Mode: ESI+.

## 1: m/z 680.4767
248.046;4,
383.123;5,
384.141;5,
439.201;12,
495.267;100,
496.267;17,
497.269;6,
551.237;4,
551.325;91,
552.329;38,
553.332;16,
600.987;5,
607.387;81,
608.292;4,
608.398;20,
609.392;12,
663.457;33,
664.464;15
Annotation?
[M+NH4]+ of C42H63O4P, probably Tris(2,4-di-tert-butylphenyl)phosphate, CC(C)(C)c1ccc(OP(=O)(Oc2ccc(C(C)(C)C)cc2C(C)(C)C)Oc2ccc(C(C)(C)C)cc2C(C)(C)C)c(C(C)(C)C)c1. Likely class: Organic phosphoric acids and derivatives. RT = 706 s.
Fragment ions: 664.464: C42H65O4P+•; 663.457: C42H64O4P+ (loss of NH3); 608.398: C38H57O4P+•; 607.387: C38H56O4P+ (loss of C4H11N); 551.325: C34H48O4P+; 495.267: C30H40O4P+; 439.201: C26H32O4P+; 248.046: C12H11NO3P+
Structure candidates for C42H63O4P [M+NH4]+, most likely first: Tris(2,4-di-tert-butylphenyl)phosphate, CC(C)(C)c1ccc(OP(=O)(Oc2ccc(C(C)(C)C)cc2C(C)(C)C)Oc2ccc(C(C)(C)C)cc2C(C)(C)C)c(C(C)(C)C)c1 0.80; none of these 0.20

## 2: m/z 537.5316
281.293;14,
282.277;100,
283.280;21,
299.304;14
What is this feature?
[M+H]+ of C34H68N2O2; a weak lead is N-[2-(hexadecanoylamino)ethyl]hexadecanamide, CCCCCCCCCCCCCCCC(=O)NCCNC(=O)CCCCCCCCCCCCCCC or something close to it. Likely class: Fatty Acyls. RT = 610 s.
Fragment ions: 299.304: C18H39N2O+; 282.277: C18H36NO+; 281.293: C18H37N2+
Structure candidates for C34H68N2O2 [M+H]+, most likely first: N-[2-(hexadecanoylamino)ethyl]hexadecanamide, CCCCCCCCCCCCCCCC(=O)NCCNC(=O)CCCCCCCCCCCCCCC 0.66; none of these 0.34

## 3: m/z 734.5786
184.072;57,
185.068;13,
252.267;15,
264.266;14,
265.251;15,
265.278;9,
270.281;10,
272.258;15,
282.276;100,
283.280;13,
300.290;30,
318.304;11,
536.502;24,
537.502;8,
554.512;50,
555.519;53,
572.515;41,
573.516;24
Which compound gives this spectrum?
Precursor loses C6H12O6 to 554.512. RT = 591 s

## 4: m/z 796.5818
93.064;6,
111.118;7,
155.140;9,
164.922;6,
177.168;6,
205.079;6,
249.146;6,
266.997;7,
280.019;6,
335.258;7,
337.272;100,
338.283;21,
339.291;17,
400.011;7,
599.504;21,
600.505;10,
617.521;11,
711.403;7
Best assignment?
C45H83NO8P+; most likely C45H82NO8P as [M+H]+. No structure assigned. RT = 644 s.
Fragment ions: 599.504: C39H67O4+; 337.272: C21H37O3+; 335.258: C21H35O3+

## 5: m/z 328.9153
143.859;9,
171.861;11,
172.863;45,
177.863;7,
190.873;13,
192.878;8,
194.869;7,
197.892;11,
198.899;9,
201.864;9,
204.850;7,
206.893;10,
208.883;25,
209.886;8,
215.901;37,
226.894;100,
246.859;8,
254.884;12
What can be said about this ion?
Likely inorganic or metal-containing ion. RT = 827 s

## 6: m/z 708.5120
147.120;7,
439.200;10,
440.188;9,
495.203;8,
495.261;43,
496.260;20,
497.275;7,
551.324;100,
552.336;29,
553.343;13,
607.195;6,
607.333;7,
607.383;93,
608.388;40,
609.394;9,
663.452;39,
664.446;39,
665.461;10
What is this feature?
Tentative formulas, best first: C37H76NO7P2+, score 0.10. Precursor loses C2H7N to 663.452. RT = 702 s

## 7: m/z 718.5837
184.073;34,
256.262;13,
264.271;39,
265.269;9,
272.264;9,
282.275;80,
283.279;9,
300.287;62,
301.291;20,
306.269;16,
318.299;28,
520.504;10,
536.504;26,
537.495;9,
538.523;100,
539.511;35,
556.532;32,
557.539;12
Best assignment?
Precursor loses C6H10O5 to 556.532, C6H12O6 to 538.523. RT = 607 s

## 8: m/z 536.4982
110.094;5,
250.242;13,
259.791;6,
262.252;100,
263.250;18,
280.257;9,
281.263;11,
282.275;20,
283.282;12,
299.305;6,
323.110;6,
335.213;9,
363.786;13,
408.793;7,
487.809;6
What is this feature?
Tentative composition C34H66NO3+. Another ion of the same compound would help confirm this. RT = 659 s.
Fragment ions: 262.252: C18H32N+

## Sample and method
Sample origin: Mus musculus
Mass spectrometer: maXis
Run details: background: antibiotic treated (ampicillin, vancomycin, neomycin, metronidazole); treatment: gavage of Taurocholic acid; extract: methanol-water (7:3); health: healthy; material: stomach; method: C18 reverse phase, ESI positive, maXis Impact HD
Project: Antibiotic Mice All Tissue
